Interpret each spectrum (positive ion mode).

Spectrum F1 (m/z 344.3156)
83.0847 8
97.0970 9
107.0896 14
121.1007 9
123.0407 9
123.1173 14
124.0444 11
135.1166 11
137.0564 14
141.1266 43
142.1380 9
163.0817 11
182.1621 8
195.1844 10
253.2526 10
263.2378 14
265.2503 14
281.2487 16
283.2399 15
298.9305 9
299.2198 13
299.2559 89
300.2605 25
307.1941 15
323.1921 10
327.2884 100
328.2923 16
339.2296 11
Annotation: Composition C20H42NO3+; not identified further. Retention 640 s.

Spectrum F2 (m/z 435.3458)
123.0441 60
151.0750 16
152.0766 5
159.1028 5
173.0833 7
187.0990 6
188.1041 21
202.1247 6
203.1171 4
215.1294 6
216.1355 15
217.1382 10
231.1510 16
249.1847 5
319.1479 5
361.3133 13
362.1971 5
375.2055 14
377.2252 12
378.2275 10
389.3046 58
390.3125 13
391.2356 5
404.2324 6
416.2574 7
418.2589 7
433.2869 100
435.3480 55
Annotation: Ion formula probably C27H47O4+. Retention 654 s.
Peak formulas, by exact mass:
m/z 123.0441 C7H7O2+
m/z 151.0750 C9H11O2+
m/z 249.1847 C16H25O2+
m/z 389.3046 C25H41O3+
m/z 390.3125 C25H42O3+•
m/z 435.3480 C27H47O4+ (precursor)

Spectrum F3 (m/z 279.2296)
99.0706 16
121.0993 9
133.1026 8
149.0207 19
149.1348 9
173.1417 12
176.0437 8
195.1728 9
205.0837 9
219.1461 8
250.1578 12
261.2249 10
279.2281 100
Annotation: Composition C16H32NaO2+; not identified further. Another ion of the same compound would help confirm this. Retention 619 s.

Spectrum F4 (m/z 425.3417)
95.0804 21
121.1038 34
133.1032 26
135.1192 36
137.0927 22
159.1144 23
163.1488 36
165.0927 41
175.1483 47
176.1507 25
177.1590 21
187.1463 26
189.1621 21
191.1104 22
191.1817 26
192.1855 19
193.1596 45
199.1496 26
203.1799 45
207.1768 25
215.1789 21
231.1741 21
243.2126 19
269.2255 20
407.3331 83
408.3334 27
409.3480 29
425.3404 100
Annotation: Ion formula probably C29H45O2+. Retention 625 s.

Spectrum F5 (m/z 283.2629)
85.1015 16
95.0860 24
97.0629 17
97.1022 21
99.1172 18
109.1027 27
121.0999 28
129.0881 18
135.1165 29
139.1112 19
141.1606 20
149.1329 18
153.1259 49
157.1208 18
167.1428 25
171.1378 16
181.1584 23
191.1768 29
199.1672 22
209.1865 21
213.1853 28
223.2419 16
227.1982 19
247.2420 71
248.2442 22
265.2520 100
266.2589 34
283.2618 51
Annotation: Composition C18H35O2+; not identified further. Retention 629 s.

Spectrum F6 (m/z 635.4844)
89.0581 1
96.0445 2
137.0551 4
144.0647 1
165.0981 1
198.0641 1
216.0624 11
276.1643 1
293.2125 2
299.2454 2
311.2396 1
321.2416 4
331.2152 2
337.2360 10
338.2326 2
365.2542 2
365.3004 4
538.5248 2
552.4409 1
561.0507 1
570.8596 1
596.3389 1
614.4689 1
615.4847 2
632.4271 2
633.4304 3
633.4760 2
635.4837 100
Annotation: Low-mass fragments fit 144.0647 C6H10NO3+, 96.0445 C5H6NO+. Retention 621 s.

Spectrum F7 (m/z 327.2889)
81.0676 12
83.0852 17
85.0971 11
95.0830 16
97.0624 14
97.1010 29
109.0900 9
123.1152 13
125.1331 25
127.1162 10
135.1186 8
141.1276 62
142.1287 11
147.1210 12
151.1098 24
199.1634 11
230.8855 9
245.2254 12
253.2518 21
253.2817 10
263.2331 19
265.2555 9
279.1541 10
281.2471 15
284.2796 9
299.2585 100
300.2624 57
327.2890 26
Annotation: Ion formula probably C20H39O3+. Another ion of the same compound would help confirm this. Retention 637 s.
Peak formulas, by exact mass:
m/z 83.0852 C6H11+
m/z 97.1010 C7H13+
m/z 125.1331 C9H17+
m/z 141.1276 C9H17O+
m/z 245.2254 C18H29+
m/z 253.2518 C17H33O+
m/z 281.2471 C18H33O2+
m/z 299.2585 C18H35O3+
m/z 327.2890 C20H39O3+ (precursor)

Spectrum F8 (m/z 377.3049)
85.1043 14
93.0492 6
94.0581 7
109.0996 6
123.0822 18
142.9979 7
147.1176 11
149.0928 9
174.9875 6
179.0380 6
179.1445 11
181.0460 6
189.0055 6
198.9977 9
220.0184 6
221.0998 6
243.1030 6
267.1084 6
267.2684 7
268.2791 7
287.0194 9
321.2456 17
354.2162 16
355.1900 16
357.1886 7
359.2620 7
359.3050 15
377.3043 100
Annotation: Ion formula probably C24H41O3+. The call may need more than this one scan. Retention 628 s.

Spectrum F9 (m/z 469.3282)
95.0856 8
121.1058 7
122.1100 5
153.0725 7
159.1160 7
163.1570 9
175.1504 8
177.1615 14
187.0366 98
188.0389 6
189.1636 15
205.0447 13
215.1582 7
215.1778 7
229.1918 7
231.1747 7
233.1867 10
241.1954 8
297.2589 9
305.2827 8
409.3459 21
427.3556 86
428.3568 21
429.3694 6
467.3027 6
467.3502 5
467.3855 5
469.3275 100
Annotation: Ion formula probably C28H46NaO4+. Retention 616 s.

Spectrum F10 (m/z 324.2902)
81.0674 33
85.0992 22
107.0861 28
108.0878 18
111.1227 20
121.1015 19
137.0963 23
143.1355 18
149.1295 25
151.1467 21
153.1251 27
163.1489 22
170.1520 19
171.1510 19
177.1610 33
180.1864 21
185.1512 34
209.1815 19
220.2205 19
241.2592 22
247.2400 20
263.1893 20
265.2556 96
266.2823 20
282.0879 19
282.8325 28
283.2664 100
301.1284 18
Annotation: Low-mass fragments fit 137.0963 C9H13O+, 121.1015 C9H13+. Retention 633 s.

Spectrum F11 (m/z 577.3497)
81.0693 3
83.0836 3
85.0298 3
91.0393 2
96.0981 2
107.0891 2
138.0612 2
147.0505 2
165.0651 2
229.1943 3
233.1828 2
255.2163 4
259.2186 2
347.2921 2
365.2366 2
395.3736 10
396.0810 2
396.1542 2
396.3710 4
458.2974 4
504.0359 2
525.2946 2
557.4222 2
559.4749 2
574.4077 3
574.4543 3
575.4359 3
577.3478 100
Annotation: Ion formula probably C34H50NaO6+. Another ion of the same compound would help confirm this. Retention 660 s.

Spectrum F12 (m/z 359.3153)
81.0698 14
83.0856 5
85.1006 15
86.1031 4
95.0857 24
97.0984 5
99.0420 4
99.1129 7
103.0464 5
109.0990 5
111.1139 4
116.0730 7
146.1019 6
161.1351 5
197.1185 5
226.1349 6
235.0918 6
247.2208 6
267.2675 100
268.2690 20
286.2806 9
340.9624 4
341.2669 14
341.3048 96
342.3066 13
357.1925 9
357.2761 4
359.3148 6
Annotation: Probably MG 18:0, C21H42O4, as [M+H]+. Retention 629 s.
Peak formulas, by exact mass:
m/z 81.0698 C6H9+
m/z 83.0856 C6H11+
m/z 85.1006 C6H13+
m/z 95.0857 C7H11+
m/z 267.2675 C18H35O+
m/z 341.3048 C21H41O3+
m/z 359.3148 C21H43O4+ (precursor)

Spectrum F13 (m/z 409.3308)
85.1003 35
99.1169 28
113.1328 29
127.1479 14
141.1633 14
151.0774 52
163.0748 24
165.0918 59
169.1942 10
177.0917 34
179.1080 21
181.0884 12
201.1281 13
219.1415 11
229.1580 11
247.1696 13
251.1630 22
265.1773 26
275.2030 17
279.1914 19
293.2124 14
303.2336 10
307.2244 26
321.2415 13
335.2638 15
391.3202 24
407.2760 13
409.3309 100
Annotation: Neutral losses: H2O to 391.3202. Low-mass fragments fit 169.1942 C12H25+, 141.1633 C10H21+, 127.1479 C9H19+, 113.1328 C8H17+, 99.1169 C7H15+. Retention 649 s.

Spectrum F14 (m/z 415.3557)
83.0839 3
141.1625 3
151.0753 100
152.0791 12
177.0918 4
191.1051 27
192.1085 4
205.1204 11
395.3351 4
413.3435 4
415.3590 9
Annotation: Low-mass fragments fit 151.0753 C9H11O2+. Formula candidates: C28H47O2+ 0.14. Retention 642 s.

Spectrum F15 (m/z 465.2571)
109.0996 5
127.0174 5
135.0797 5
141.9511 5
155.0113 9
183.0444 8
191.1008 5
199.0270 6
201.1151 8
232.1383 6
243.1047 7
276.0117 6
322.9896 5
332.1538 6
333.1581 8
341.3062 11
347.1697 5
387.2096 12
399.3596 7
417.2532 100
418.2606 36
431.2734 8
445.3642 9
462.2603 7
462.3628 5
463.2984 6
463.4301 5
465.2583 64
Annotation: Neutral losses: CH4S to 417.2532, C6H6 to 387.2096. Formula candidates: C28H37N2O2S+ 0.10. Retention 645 s.

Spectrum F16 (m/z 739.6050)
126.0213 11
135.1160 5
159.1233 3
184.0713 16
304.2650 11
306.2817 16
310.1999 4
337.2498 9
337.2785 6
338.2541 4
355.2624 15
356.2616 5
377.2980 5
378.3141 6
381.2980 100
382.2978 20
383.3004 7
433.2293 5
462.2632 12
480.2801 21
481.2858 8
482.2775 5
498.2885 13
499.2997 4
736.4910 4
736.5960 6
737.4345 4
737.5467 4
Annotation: Probably MG 18:0, C21H42O4, as [2M+Na]+. Another ion of the same compound would help confirm this. Retention 631 s.
Peak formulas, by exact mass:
m/z 135.1160 C10H15+
m/z 355.2624 C24H35O2+

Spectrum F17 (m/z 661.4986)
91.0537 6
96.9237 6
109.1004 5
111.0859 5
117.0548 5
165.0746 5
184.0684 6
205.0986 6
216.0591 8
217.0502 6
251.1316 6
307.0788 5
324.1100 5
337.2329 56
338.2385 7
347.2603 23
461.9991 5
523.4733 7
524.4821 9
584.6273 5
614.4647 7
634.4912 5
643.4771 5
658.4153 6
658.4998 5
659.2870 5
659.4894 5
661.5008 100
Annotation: Low-mass fragments fit 117.0548 C5H9O3+, 109.1004 C8H13+, 91.0537 C7H7+. Retention 649 s.

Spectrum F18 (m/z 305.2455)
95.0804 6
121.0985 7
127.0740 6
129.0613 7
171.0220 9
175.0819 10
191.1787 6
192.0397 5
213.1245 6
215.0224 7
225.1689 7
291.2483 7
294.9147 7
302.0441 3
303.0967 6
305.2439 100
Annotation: Composition C18H34NaO2+; not identified further. Another ion of the same compound would help confirm this. Retention 630 s.

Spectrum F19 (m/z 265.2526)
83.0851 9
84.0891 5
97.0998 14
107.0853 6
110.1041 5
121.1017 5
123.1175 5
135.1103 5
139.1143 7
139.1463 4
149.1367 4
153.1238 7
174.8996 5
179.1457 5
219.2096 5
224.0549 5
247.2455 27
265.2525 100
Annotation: Composition C18H33O+; not identified further. Retention 632 s.

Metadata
Organism or sample type: Mus musculus
Mass spectrometer: Bruker impact HD (Q-TOF)
This injection: time: embryonic day 15.5
Dataset: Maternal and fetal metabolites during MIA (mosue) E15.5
Tags: pregnancy, microbiome, fetomaternal, E15.5
